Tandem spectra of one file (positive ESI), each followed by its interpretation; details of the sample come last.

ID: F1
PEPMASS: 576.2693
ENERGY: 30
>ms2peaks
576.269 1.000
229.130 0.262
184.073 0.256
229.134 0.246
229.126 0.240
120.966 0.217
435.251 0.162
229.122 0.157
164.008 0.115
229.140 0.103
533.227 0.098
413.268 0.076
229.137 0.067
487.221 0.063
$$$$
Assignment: Mass differences fit C2H8NO4P to 435.251. Formula: undetermined. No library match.

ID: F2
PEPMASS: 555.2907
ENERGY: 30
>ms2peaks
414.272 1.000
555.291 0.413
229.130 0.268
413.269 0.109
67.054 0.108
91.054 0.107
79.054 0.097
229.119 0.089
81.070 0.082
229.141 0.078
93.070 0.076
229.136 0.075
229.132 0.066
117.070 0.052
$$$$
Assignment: Mass differences fit C2H8NO4P to 414.272. By mass alone: 117.070 C9H9+, 93.070 C7H9+, 91.054 C7H7+, 81.070 C6H9+, 79.054 C6H7+, 67.054 C5H7+. Formula: undetermined. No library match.

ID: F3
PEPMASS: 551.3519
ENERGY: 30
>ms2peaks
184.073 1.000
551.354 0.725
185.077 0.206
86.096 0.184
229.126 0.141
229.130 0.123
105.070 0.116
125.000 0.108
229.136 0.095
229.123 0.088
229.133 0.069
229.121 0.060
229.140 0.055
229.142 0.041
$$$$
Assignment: The ion is C27H53NO8P+. Class: Glycerophospholipids. What was isolated is the M+1 isotope of that ion.

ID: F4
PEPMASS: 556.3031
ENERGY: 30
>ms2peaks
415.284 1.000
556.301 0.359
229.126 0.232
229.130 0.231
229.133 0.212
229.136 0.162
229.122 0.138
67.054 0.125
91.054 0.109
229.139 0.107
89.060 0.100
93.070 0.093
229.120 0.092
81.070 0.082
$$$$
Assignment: Tentative composition C28H47NO8P+.
Peak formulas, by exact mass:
- 67.054 = C5H7+
- 81.070 = C6H9+
- 91.054 = C7H7+
- 93.070 = C7H9+
- 415.284 = C26H39O4+
- 556.301 = C28H47NO8P+ (precursor)

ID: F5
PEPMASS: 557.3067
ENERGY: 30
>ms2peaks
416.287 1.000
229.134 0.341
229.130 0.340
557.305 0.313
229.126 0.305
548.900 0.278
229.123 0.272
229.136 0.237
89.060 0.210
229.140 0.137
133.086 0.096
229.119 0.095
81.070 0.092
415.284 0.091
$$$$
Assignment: Mass differences fit C2H8NO4P to 416.287. By mass alone: 133.086 C6H13O3+, 89.060 C4H9O2+, 81.070 C6H9+. Formula: undetermined. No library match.

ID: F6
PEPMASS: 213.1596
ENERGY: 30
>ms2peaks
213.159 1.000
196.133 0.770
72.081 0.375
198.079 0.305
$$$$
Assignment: Likely formula C11H20N2O2 ([M+H]+, ion C11H21N2O2+).
Peak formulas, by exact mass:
- 72.081 = C4H10N+
- 196.133 = C11H18NO2+ (NH3 lost)
- 213.159 = C11H21N2O2+ (precursor)

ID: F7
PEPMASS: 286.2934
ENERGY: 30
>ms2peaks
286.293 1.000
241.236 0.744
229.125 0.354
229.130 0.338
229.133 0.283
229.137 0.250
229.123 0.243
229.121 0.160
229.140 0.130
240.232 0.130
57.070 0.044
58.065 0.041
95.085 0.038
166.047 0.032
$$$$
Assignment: Mass differences fit C2H7N to 241.236. By mass alone: 58.065 C3H8N+, 57.070 C4H9+. Formula: undetermined. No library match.

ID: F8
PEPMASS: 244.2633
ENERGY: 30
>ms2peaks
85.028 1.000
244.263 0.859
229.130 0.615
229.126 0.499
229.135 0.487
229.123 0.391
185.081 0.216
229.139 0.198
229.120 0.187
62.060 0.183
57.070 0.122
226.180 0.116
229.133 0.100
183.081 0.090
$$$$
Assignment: Tentative composition C15H34NO+. This spectrum alone may not be enough to confirm it. Some main peaks are unassigned, so the spectrum may be mixed.
